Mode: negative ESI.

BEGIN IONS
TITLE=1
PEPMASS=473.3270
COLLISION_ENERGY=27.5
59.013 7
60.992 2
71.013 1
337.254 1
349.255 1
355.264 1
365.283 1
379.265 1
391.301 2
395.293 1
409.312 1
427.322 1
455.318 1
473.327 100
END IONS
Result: The ion is C29H45O5-.

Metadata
Study organism: Sesbania cannabina
Mass spectrometer: Q Exactive
Title: Reference metabolome of Sesbania cannabina, several tissues, redundant spectra removed
